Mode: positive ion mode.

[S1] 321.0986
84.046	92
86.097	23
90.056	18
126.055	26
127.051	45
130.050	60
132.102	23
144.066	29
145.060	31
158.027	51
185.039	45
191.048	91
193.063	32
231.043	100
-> Fragments with one fitting formula: 144.066 C6H10NO3+, 130.050 C5H8NO3+, 90.056 C3H8NO2+, 86.097 C5H12N+, 84.046 C4H6NO+. Often a marker: 86.097 (leucine or isoleucine immonium), 84.046 (glutamate or glutamine fragment); isomers are possible. Formula candidates: C17H13N4O3+ 0.23. Observed at 0.4 min.

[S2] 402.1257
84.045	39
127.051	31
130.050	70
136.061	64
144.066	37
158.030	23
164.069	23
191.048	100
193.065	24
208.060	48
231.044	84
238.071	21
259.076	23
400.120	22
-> Fragments with one fitting formula: 144.066 C6H10NO3+, 130.050 C5H8NO3+, 84.045 C4H6NO+. Often a marker: 84.045 (glutamate or glutamine fragment); isomers are possible. Observed at 0.5 min.

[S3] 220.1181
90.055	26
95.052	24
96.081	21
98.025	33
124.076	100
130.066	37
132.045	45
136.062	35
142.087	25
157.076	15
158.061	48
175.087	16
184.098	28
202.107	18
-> Likely pantothenic acid, CC(C)(CO)C(O)C(=O)NCCC(=O)O (C9H17NO5, [M+H]+). Observed at 0.7 min.
Ranked candidates for C9H17NO5 [M+H]+: pantothenic acid, CC(C)(CO)C(O)C(=O)NCCC(=O)O, p=0.79; 3-[(3,5-dihydroxy-3-methylpentanoyl)amino]propanoic acid, CC(O)(CCO)CC(=O)NCCC(=O)O, p=0.03; something else, p=0.18
Fragment ions: 184.098 = C9H14NO3+; 142.087 = C7H12NO2+; 132.045 = C8H6NO+; 130.066 = C9H8N+; 124.076 = C7H10NO+; 98.025 = C4H4NO2+; 96.081 = C6H10N+; 90.055 = C3H8NO2+

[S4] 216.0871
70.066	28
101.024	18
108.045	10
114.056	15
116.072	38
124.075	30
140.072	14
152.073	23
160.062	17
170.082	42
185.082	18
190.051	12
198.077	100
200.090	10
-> Likely Succinyl-L-proline, O=C(O)CCC(=O)N1CCCC1C(=O)O (C9H13NO5, [M+H]+). Class: Carboxylic acids and derivatives. Observed at 0.8 min.
Ranked candidates for C9H13NO5 [M+H]+: Succinyl-L-proline, O=C(O)CCC(=O)N1CCCC1C(=O)O, p=0.71; something else, p=0.29
Fragment ions: 198.077 = C9H12NO4+; 170.082 = C8H12NO3+; 140.072 = C7H10NO2+; 116.072 = C5H10NO2+ from *N1CCCC1C(=O)O; 114.056 = C5H8NO2+ from *N1CCCC1C(=O)O; 108.045 = C6H6NO+; 101.024 = C4H5O3+ from *C(=O)CCC(=O)O; 70.066 = C4H8N+ pyrrolinium (proline/pyrrolidine immonium)

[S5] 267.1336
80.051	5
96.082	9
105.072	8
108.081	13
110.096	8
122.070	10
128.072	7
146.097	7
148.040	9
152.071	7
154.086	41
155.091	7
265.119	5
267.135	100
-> Fragments with one fitting formula: 146.097 C10H12N+, 128.072 C6H10NO2+, 110.096 C7H12N+, 108.081 C7H10N+, 96.082 C6H10N+, 80.051 C5H6N+. Formula candidates: C13H19N2O4+ 0.31. Observed at 0.8 min.

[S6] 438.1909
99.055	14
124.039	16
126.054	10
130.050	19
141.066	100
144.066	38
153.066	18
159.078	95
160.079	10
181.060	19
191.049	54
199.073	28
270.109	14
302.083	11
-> Fragments with one fitting formula: 144.066 C6H10NO3+, 141.066 C6H9N2O2+, 130.050 C5H8NO3+, 99.055 C4H7N2O+. Observed at 0.9 min.

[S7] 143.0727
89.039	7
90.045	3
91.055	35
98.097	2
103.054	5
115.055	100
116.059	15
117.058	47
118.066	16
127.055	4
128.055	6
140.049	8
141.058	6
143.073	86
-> Fragments with one fitting formula: 115.055 C9H7+, 91.055 C7H7+, 89.039 C7H5+. Often a marker: 91.055 (benzyl or tropylium); isomers are possible. Observed at 1.1 min.

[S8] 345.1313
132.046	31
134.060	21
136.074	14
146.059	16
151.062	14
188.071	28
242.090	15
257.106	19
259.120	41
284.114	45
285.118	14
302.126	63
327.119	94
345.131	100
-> Mass differences fit HNCO to 302.126. Formula candidates: C14H21N2O8+ 0.18. Observed at 1.2 min.

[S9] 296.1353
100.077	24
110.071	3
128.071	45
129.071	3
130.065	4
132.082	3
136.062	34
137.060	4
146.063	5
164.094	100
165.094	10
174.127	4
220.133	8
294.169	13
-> [M+H]+ of C12H17N5O4; a weak lead is n6-ethyladenosine, CCNc1ncnc2c1ncn2C1OC(CO)C(O)C1O or something close to it. Class: Purine nucleosides. Observed at 1.4 min.
Ranked candidates for C12H17N5O4 [M+H]+: n6-ethyladenosine, CCNc1ncnc2c1ncn2C1OC(CO)C(O)C1O, p=0.23; N6,N6-Dimethyladenosine, CN(C)c1ncnc2c1ncn2C1OC(CO)C(O)C1O, p=0.07; something else, p=0.70
Fragment ions: 164.094 = C7H10N5+; 137.060 = C8H9O2+; 136.062 = C5H6N5+; 128.071 = C6H10NO2+; 100.077 = C5H10NO+

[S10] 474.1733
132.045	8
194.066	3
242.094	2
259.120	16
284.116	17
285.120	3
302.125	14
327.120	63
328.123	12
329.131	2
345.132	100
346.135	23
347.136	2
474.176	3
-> Likely Folinic acid, Nc1nc(=O)c2c([nH]1)NCC(CNc1ccc(C(=O)NC(CCC(=O)O)C(=O)O)cc1)N2C=O (C20H23N7O7, [M+H]+). Class: Carboxylic acids and derivatives. Observed at 1.5 min.
Ranked candidates for C20H23N7O7 [M+H]+: Folinic acid, Nc1nc(=O)c2c([nH]1)NCC(CNc1ccc(C(=O)NC(CCC(=O)O)C(=O)O)cc1)N2C=O, p=0.75; CN1C(=O)c2nc(N)nc(=O)n2CC1CNc1ccc(C(=O)NC(CCC(=O)O)C(=O)O)cc1, p=0.05; 10-Formyltetrahydrofolate, Nc1nc2c(c(=O)[nH]1)NC(CN(C=O)c1ccc(C(=O)NC(CCC(=O)O)C(=O)O)cc1)CN2, p=0.03; something else, p=0.17
Fragment ions: 474.176 = C20H24N7O7+ (precursor); 345.132 = C15H17N6O4+; 132.045 = C8H6NO+

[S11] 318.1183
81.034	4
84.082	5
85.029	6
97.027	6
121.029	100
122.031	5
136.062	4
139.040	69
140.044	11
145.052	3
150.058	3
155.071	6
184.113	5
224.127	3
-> [M+NH4]+ of C13H16O8; a weak lead is Benzoic acid + 1O, O-Hex, O=C(O)c1ccc(OC2OC(CO)C(O)C(O)C2O)cc1 or something close to it. Observed at 1.6 min.
Ranked candidates for C13H16O8 [M+NH4]+: Benzoic acid + 1O, O-Hex, O=C(O)c1ccc(OC2OC(CO)C(O)C(O)C2O)cc1, p=0.14; glucosyl salicylate, O=C(OC1OC(CO)C(O)C(O)C1O)c1ccccc1O, p=0.04; 1-(4-Hydroxybenzoyl)glucose, O=C(OC1OC(CO)C(O)C(O)C1O)c1ccc(O)cc1, p=0.04; something else, p=0.78
Fragment ions: 155.071 = C8H11O3+; 139.040 = C7H7O3+; 121.029 = C7H5O2+; 85.029 = C4H5O2+

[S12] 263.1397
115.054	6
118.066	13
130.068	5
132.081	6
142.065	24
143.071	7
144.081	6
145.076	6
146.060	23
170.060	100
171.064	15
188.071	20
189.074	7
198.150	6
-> [M+H]+ of C14H18N2O3; a weak lead is 2-(2-hydroxypropylamino)-3-(1H-indol-3-yl)propanoic acid, CC(O)CNC(Cc1c[nH]c2ccccc12)C(=O)O or something close to it. Observed at 1.6 min.
Fragment ions: 188.071 = C11H10NO2+; 170.060 = C11H8NO+; 146.060 = C9H8NO+; 145.076 = C9H9N2+; 144.081 = C10H10N+; 142.065 = C10H8N+; 132.081 = C9H10N+; 118.066 = C8H8N+; 115.054 = C9H7+

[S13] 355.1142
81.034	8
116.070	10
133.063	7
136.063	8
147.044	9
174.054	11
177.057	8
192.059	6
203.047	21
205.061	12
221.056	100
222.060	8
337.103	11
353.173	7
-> C15H19N2O8+; most likely C15H18N2O8 as [M+H]+. No structure assigned. This scan alone may not settle the call. Observed at 1.6 min.
Fragment ions: 337.103 = C15H17N2O7+; 221.056 = C10H9N2O4+; 205.061 = C10H9N2O3+; 203.047 = C10H7N2O3+; 147.044 = C9H7O2+; 116.070 = C5H10NO2+; 81.034 = C5H5O+

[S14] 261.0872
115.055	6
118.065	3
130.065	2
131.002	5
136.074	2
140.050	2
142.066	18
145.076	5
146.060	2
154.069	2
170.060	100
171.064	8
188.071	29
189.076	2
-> Tentatively O=C(O)C1Cc2c([nH]c3ccccc23)C(C(=O)O)N1 (C13H12N2O4, [M+H]+). Observed at 2.0 min.
Ranked candidates for C13H12N2O4 [M+H]+: O=C(O)C1Cc2c([nH]c3ccccc23)C(C(=O)O)N1, p=0.58; something else, p=0.42
Fragment ions: 188.071 = C11H10NO2+; 170.060 = C11H8NO+; 145.076 = C9H9N2+; 142.066 = C10H8N+; 115.055 = C9H7+

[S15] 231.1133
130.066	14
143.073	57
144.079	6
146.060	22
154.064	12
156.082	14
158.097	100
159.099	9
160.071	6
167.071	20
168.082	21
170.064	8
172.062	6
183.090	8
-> Likely Tetrahydroharman-3-carboxylic acid, CC1NC(C(=O)O)Cc2c1[nH]c1ccccc21 (C13H14N2O2, [M+H]+). Class: Harmala alkaloids. This scan alone may not settle the call. Observed at 2.2 min.
Ranked candidates for C13H14N2O2 [M+H]+: Tetrahydroharman-3-carboxylic acid, CC1NC(C(=O)O)Cc2c1[nH]c1ccccc21, p=0.80; something else, p=0.20
Fragment ions: 168.082 = C12H10N+; 158.097 = C11H12N+; 156.082 = C11H10N+; 146.060 = C9H8NO+; 143.073 = C10H9N+•; 130.066 = C9H8N+ indolylmethyl (quinolinium)

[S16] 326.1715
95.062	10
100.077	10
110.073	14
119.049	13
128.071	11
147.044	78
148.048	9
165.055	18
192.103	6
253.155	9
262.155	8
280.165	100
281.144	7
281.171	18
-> C15H24N3O5+; most likely C15H23N3O5 as [M+H]+. No structure assigned. Observed at 2.4 min.
Fragment ions: 280.165 = C14H22N3O3+; 262.155 = C14H20N3O2+; 253.155 = C13H21N2O3+; 192.103 = C11H14NO2+; 165.055 = C9H9O3+; 147.044 = C9H7O2+; 128.071 = C6H10NO2+; 119.049 = C8H7O+; 100.077 = C5H10NO+

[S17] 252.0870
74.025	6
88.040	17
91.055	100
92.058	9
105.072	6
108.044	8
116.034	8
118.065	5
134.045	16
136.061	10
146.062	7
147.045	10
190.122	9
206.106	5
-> Likely Phenylacetylaspartic acid, O=C(O)CC(NC(=O)Cc1ccccc1)C(=O)O (C12H13NO5, [M+H]+). Class: Carboxylic acids and derivatives. Observed at 2.4 min.
Ranked candidates for C12H13NO5 [M+H]+: Phenylacetylaspartic acid, O=C(O)CC(NC(=O)Cc1ccccc1)C(=O)O, p=0.72; something else, p=0.28
Fragment ions: 147.045 = C9H7O2+; 136.061 = C4H10NO4+; 134.045 = C4H8NO4+ from *NC(CC(=O)O)C(=O)O; 118.065 = C8H8N+; 116.034 = C4H6NO3+; 108.044 = C6H6NO+; 91.055 = C7H7+ benzyl/tropylium; 88.040 = C3H6NO2+; 74.025 = C2H4NO2+

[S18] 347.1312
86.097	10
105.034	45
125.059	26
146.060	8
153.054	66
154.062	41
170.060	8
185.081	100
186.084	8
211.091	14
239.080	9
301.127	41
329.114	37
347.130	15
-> Mass differences fit CH2O2 to 301.127. Fragments with one fitting formula: 86.097 C5H12N+. Observed at 2.4 min.

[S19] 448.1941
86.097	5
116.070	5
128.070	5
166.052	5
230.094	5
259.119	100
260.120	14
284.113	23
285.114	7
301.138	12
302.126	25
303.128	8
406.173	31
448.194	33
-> Tentatively NC1=NC2NCC(CNc3ccc(C(=O)NC(CCC(=O)O)C(=O)O)cc3)NC2C(=O)N1 (C19H25N7O6, [M+H]+). Observed at 2.5 min.
Ranked candidates for C19H25N7O6 [M+H]+: NC1=NC2NCC(CNc3ccc(C(=O)NC(CCC(=O)O)C(=O)O)cc3)NC2C(=O)N1, p=0.57; something else, p=0.43
Fragment ions: 448.194 = C19H26N7O6+ (precursor); 406.173 = C18H24N5O6+; 302.126 = C14H16N5O3+; 301.138 = C11H19N5O5+•; 230.094 = C12H12N3O2+; 86.097 = C5H12N+

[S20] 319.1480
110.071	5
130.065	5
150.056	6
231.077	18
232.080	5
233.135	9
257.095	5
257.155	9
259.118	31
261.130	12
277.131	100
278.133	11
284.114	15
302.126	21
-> Reads as metal adduct ion. Observed at 2.5 min.

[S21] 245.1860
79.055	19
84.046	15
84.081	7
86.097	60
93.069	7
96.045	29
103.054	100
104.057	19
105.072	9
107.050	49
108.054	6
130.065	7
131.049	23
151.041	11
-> Tentative composition C12H25N2O3+. This spectrum alone may not be enough to confirm it. Observed at 2.6 min.
Fragment ions: 130.065 = C9H8N+; 107.050 = C7H7O+; 103.054 = C8H7+; 96.045 = C5H6NO+; 93.069 = C7H9+; 86.097 = C5H12N+; 84.081 = C5H10N+; 84.046 = C4H6NO+; 79.055 = C6H7+

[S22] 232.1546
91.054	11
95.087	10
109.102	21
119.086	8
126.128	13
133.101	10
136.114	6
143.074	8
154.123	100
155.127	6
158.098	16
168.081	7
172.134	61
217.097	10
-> Ion formula C11H22NO4+; adduct and structure open. This scan alone may not settle the call. Observed at 2.6 min.
Fragment ions: 172.134 = C9H18NO2+; 154.123 = C9H16NO+; 136.114 = C9H14N+; 133.101 = C10H13+; 126.128 = C8H16N+; 119.086 = C9H11+; 109.102 = C8H13+; 95.087 = C7H11+; 91.054 = C7H7+

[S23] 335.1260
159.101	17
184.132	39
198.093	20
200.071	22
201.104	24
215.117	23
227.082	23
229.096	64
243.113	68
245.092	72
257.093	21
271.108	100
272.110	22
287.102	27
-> Tentative composition C16H19N2O6+. Observed at 2.7 min.
Fragment ions: 287.102 = C15H15N2O4+; 271.108 = C15H15N2O3+; 257.093 = C14H13N2O3+; 245.092 = C13H13N2O3+; 243.113 = C14H15N2O2+; 229.096 = C10H15NO5+•; 227.082 = C13H11N2O2+; 201.104 = C12H13N2O+; 200.071 = C12H10NO2+; 198.093 = C13H12NO+; 159.101 = C8H15O3+

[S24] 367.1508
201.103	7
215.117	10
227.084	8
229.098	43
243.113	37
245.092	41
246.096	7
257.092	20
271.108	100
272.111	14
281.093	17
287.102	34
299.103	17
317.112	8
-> C17H23N2O7+; most likely C17H22N2O7 as [M+H]+. No structure assigned. Observed at 2.7 min.
Fragment ions: 317.112 = C16H17N2O5+; 299.103 = C16H15N2O4+; 287.102 = C15H15N2O4+; 281.093 = C16H13N2O3+; 271.108 = C15H15N2O3+; 257.092 = C14H13N2O3+; 245.092 = C13H13N2O3+; 243.113 = C14H15N2O2+; 229.098 = C13H13N2O2+; 215.117 = C13H15N2O+; 201.103 = C12H13N2O+

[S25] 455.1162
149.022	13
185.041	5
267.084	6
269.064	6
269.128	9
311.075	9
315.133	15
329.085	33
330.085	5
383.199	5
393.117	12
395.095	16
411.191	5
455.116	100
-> [M+Na]+ of C18H24O12; a weak lead is Licoagroside B, Cc1occc(=O)c1OC1OC(COC(=O)CC(C)(O)CC(=O)O)C(O)C(O)C1O or something close to it. Observed at 2.8 min.
Ranked candidates for C18H24O12 [M+Na]+: Licoagroside B, Cc1occc(=O)c1OC1OC(COC(=O)CC(C)(O)CC(=O)O)C(O)C(O)C1O, p=0.67; something else, p=0.33
Fragment ions: 455.116 = C18H24NaO12+ (precursor); 395.095 = C16H20NaO10+; 393.117 = C17H22NaO9+; 329.085 = C12H18NaO9+; 311.075 = C12H16NaO8+; 269.064 = C10H14NaO7+; 267.084 = C11H16NaO6+; 149.022 = C6H6NaO3+

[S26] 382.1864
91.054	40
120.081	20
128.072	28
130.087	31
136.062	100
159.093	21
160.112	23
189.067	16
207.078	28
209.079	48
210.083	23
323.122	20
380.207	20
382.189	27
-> Fragments with one fitting formula: 91.054 C7H7+. Often a marker: 91.054 (benzyl or tropylium); isomers are possible. Observed at 2.8 min.

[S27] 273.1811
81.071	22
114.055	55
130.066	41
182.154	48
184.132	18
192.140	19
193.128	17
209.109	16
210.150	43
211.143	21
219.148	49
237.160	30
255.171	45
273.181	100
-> Tentative composition C13H25N2O4+. This scan alone may not settle the call. Observed at 2.8 min.
Fragment ions: 273.181 = C13H25N2O4+ (precursor); 255.171 = C13H23N2O3+; 237.160 = C13H21N2O2+; 210.150 = C12H20NO2+; 192.140 = C12H18NO+; 182.154 = C11H20NO+; 130.066 = C9H8N+; 114.055 = C5H8NO2+; 81.071 = C6H9+

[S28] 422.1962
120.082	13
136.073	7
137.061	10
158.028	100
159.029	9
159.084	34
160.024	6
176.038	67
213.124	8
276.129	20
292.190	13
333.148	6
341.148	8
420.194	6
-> Tentative composition C17H32N3O7S+. This scan alone may not settle the call. Observed at 2.9 min.
Fragment ions: 333.148 = C14H25N2O5S+; 276.129 = C12H22NO4S+; 213.124 = C10H17N2O3+; 160.024 = C5H6NO5+; 158.028 = C6H8NO2S+; 137.061 = C8H9O2+; 120.082 = C8H10N+

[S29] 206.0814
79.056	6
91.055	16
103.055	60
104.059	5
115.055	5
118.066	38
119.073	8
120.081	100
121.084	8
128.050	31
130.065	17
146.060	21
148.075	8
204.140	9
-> Ion formula C11H12NO3+; adduct and structure open. This scan alone may not settle the call. Observed at 2.9 min.
Ranked candidates for C11H11NO3 [M+H]+: Indolelactic acid, O=C(O)C(O)Cc1c[nH]c2ccccc12, p=0.25; something else, p=0.75
Fragment ions: 146.060 = C9H8NO+; 130.065 = C9H8N+; 128.050 = C9H6N+; 120.081 = C8H10N+; 118.066 = C8H8N+; 115.055 = C9H7+; 103.055 = C8H7+; 91.055 = C7H7+

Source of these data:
Study organism: Rhinoceros
Acquired on: maXis
Preparation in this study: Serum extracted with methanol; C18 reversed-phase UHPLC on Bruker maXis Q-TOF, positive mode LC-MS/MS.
Data set: SD Zoo - Rhino serum - 2020
